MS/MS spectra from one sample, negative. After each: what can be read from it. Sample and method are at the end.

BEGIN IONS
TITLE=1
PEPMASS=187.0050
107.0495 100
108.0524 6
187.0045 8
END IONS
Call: Likely p-Cresol sulfate, Cc1ccc(OS(=O)(=O)O)cc1 (C7H8O4S, [M-H]-). RT 181 s. Energy setting: 15.
Peak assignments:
107.0495 C7H7O- (piece *Oc1ccc(C)cc1)
Ranked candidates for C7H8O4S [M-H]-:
p-Cresol sulfate, Cc1ccc(OS(=O)(=O)O)cc1 0.75
other 0.25

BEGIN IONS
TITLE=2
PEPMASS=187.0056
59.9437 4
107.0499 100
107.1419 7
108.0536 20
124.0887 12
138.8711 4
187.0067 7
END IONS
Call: Likely formula C7H8O4S ([M-H]-, ion C7H7O4S-). This scan alone may not settle the call. RT 234 s. Energy setting: 15.
Peak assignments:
107.0499 C7H7O- loss of SO3
187.0067 C7H7O4S- (precursor)
Ranked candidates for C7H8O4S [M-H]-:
p-Cresol sulfate, Cc1ccc(OS(=O)(=O)O)cc1 0.26
o-cresol sulfate, Cc1ccccc1OS(=O)(=O)O 0.03
other 0.71

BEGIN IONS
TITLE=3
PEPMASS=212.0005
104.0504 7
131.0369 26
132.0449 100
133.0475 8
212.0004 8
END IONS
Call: [M-H]- of C8H7NO4S; best candidate, uncertain: Indoxyl sulfate, O=S(=O)(O)Oc1c[nH]c2ccccc12. RT 157 s. Energy setting: 15.
Peak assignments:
104.0504 C7H6N- loss of CO4S
132.0449 C8H6NO- loss of SO3
212.0004 C8H6NO4S- (precursor)
Ranked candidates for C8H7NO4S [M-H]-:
Indoxyl sulfate, O=S(=O)(O)Oc1c[nH]c2ccccc12 0.56
other 0.44

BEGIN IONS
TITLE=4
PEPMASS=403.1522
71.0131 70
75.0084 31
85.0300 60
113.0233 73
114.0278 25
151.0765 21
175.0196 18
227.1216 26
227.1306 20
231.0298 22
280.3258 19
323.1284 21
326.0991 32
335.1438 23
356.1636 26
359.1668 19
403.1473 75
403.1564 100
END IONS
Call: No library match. No confident formula. Precursor loses C6H8O6 to 227.1216. RT 214 s. Energy setting: 15.

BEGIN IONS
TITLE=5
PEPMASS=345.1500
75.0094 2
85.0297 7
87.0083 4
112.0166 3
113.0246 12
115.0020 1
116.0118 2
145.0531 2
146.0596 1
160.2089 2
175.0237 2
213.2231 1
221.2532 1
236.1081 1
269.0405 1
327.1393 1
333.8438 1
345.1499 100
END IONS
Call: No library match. No confident formula. RT 318 s. Energy setting: 15.

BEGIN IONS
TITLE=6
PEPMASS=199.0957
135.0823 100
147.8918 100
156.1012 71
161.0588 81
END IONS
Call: Tentative composition C10H15O4-. This scan alone may not settle the call. Much of the strong signal is not assigned to this ion. RT 324 s. Energy setting: 15.

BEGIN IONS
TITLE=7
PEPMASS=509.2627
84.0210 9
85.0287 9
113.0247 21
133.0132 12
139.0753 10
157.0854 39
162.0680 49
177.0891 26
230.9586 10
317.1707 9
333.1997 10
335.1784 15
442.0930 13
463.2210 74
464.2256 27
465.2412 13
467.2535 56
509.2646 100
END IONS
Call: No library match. No confident formula. Precursor loses C2H2O to 467.2535, C2H6O to 463.2210. RT 419 s. Energy setting: 15.

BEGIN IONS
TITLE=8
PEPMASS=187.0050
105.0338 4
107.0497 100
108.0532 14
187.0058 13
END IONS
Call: Likely p-Cresol sulfate, Cc1ccc(OS(=O)(=O)O)cc1 (C7H8O4S, [M-H]-). Class: Organic sulfuric acids and derivatives. RT 190 s. Energy setting: 15.
Peak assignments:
105.0338 C7H5O- (piece *Oc1ccc(C)cc1)
107.0497 C7H7O- (piece *Oc1ccc(C)cc1)
187.0058 C7H7O4S- (precursor)
Ranked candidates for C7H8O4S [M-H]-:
p-Cresol sulfate, Cc1ccc(OS(=O)(=O)O)cc1 0.84
other 0.16

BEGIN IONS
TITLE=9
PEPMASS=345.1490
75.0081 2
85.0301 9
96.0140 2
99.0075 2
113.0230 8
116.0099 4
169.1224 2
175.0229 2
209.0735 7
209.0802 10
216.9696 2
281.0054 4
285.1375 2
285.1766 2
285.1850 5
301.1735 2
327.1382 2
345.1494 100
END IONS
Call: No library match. No confident formula. Precursor loses H2O to 327.1382. RT 265 s. Energy setting: 15.

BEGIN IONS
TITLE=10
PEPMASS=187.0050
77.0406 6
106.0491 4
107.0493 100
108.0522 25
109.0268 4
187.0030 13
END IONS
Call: Likely p-Cresol sulfate, Cc1ccc(OS(=O)(=O)O)cc1 (C7H8O4S, [M-H]-). RT 224 s. Energy setting: 15.
Peak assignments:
77.0406 C6H5- loss of CH2O4S
107.0493 C7H7O- (piece *Oc1ccc(C)cc1)
Ranked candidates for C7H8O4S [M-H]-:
p-Cresol sulfate, Cc1ccc(OS(=O)(=O)O)cc1 0.83
other 0.17

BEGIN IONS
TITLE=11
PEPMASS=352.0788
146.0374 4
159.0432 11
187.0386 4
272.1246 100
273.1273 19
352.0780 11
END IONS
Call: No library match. Formula candidates: C15H18N3O3S2-, score 0.52. If right, neutral C15H19N3O3S2, [M-H]-. Precursor loses SO3 to 272.1246. RT 404 s. Energy setting: 15.

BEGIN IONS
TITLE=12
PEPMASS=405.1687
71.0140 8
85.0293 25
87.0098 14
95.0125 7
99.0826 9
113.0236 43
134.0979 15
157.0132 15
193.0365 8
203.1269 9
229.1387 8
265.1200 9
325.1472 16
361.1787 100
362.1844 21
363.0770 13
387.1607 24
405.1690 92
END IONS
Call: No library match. No confident formula. Precursor loses H2O to 387.1607, CO2 to 361.1787. RT 290 s. Energy setting: 15.

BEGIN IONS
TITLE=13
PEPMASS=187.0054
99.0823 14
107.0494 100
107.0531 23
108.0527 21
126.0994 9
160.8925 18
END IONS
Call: Likely formula C7H8O4S ([M-H]-, ion C7H7O4S-). This scan alone may not settle the call. RT 251 s. Energy setting: 15.
Peak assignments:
107.0494 C7H7O- loss of SO3
Ranked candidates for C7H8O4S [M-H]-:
(3-methylphenyl) hydrogen sulfate, Cc1cccc(OS(=O)(=O)O)c1 0.14
o-cresol sulfate, Cc1ccccc1OS(=O)(=O)O 0.10
p-Cresol sulfate, Cc1ccc(OS(=O)(=O)O)cc1 0.07
other 0.69

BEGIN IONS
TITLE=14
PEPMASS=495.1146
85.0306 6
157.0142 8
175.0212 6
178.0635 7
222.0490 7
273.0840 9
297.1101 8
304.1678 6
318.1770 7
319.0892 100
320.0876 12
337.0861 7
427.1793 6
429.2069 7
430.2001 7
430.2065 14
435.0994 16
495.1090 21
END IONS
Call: Likely formula C22H24O13 ([M-H]-, ion C22H23O13-). RT 348 s. Energy setting: 15.

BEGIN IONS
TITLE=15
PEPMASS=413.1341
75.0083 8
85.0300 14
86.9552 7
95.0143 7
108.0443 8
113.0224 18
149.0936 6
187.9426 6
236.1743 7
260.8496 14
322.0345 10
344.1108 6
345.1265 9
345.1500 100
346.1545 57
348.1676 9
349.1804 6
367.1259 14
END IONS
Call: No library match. No confident formula. RT 289 s. Energy setting: 15.

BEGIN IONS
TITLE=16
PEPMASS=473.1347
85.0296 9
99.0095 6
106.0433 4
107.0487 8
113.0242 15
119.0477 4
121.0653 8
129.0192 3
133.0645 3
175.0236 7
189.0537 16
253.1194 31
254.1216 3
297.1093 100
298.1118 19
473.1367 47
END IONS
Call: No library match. No confident formula. RT 339 s. Energy setting: 15.

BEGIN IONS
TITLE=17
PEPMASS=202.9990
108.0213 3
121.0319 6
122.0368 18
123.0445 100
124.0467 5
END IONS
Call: Tentative composition C10H3O5-. Possibly formed in the source. Much of the strong signal is not assigned to this ion. RT 184 s. Energy setting: 15.

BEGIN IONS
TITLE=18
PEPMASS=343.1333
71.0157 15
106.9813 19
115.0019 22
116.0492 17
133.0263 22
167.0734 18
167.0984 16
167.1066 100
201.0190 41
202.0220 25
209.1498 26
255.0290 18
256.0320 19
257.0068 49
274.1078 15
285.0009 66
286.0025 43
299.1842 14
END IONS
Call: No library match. No confident formula. RT 388 s. Energy setting: 15.

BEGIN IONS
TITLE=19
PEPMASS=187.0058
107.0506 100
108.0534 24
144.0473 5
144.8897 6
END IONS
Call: Tentative composition C7H7O4S-. RT 244 s. Energy setting: 15.
Peak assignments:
107.0506 C7H7O- loss of SO3
Ranked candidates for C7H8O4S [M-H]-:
p-Cresol sulfate, Cc1ccc(OS(=O)(=O)O)cc1 0.30
other 0.70

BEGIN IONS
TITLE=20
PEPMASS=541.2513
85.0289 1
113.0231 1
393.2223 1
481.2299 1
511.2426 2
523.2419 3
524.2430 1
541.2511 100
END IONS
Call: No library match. No confident formula. Precursor loses H2O to 523.2419, CH2O to 511.2426, C2H4O2 to 481.2299. RT 367 s. Energy setting: 15.

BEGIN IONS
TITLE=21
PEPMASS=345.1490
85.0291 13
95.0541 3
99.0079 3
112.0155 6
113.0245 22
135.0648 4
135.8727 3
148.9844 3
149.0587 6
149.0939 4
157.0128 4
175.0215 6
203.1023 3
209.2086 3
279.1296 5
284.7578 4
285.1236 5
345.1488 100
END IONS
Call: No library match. No confident formula. RT 294 s. Energy setting: 15.

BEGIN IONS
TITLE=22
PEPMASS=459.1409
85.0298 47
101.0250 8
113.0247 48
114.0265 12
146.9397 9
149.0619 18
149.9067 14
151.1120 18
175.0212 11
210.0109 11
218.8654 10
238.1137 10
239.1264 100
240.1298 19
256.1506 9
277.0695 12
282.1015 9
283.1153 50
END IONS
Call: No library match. No confident formula. RT 251 s. Energy setting: 15.

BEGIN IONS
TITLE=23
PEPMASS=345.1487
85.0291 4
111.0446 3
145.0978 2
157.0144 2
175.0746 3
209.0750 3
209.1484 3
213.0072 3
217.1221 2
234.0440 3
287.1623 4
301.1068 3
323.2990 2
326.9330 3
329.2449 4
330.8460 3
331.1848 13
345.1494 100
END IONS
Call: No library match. No confident formula. RT 258 s. Energy setting: 15.

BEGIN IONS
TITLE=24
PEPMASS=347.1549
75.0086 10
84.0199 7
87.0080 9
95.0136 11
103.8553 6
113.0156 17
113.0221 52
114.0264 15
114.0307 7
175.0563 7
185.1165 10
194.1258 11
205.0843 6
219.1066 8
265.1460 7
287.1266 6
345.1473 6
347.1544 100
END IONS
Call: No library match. No confident formula. RT 300 s. Energy setting: 15.

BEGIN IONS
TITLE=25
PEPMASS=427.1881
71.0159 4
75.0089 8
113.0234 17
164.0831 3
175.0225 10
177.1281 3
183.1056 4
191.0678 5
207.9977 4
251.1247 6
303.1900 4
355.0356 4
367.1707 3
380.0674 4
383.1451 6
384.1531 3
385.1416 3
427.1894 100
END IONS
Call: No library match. No confident formula. Precursor loses C3H6 to 385.1416. RT 186 s. Energy setting: 15.

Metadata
Acquired on: Waters SYNAPT G2-S
